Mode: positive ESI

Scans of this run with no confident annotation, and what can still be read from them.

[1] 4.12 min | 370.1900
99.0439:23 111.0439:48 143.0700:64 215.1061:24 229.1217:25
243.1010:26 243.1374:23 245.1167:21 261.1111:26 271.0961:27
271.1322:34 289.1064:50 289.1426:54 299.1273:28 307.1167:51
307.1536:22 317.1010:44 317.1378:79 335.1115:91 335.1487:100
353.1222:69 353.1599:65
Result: Probably not a sample metabolite as such: calcium adduct ion, CaC17H32NO5+. (p = 0.68)

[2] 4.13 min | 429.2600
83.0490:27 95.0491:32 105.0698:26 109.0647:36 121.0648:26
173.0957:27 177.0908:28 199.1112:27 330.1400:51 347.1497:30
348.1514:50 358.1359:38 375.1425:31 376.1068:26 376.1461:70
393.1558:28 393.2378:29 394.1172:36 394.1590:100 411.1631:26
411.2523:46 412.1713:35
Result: Ion formula probably C21H37N2O7+. This scan alone may not settle the call.

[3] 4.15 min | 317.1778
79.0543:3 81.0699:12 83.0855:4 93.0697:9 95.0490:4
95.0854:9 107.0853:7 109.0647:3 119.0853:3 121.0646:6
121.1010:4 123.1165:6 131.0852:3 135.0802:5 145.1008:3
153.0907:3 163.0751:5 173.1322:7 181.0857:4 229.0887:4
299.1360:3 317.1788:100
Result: Small ions: 173.1322 C13H17+, 145.1008 C11H13+, 131.0852 C10H11+, 123.1165 C9H15+, 121.1010 C9H13+, 119.0853 C9H11+, 109.0647 C7H9O+, 107.0853 C8H11+, 95.0854 C7H11+, 95.0490 C6H7O+, 93.0697 C7H9+, 83.0855 C6H11+, 81.0699 C6H9+, 79.0543 C6H7+. Formula candidates: C16H29O4S+ (score 0.41, explains 96%).

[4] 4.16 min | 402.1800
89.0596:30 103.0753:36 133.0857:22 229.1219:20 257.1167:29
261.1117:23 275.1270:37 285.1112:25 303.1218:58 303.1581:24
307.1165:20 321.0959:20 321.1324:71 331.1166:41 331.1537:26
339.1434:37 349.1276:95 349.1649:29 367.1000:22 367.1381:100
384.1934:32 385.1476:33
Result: Reads as metal adduct ion. (p = 0.85)

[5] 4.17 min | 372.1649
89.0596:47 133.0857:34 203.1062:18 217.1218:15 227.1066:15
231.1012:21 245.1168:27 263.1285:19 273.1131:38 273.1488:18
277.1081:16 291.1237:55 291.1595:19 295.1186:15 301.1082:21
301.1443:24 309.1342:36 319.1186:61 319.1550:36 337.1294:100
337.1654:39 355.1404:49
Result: Ion formula C17H26NO8+; adduct and structure open. This scan alone may not settle the call.

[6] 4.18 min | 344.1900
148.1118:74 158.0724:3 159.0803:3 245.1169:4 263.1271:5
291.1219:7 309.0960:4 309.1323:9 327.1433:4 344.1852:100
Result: Small ions: 148.1118 C10H14N+. Formula candidates: C13H30NO9+ (score 0.08, explains 29%).

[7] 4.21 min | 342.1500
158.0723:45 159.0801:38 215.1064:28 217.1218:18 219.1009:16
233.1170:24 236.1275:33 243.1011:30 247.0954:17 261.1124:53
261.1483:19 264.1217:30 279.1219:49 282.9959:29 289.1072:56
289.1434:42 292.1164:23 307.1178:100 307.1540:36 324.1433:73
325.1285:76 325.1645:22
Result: Probably not a sample metabolite as such: calcium adduct ion, CaC11H30N2O5S+. (p = 0.57)

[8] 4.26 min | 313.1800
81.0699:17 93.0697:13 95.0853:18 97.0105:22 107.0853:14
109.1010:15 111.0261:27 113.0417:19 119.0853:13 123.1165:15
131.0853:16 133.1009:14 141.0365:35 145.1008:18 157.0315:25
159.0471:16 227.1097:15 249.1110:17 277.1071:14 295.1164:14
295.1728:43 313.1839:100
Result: Small ions: 145.1008 C11H13+, 133.1009 C10H13+, 131.0853 C10H11+, 123.1165 C9H15+, 119.0853 C9H11+, 109.1010 C8H13+, 107.0853 C8H11+, 95.0853 C7H11+, 93.0697 C7H9+, 81.0699 C6H9+.
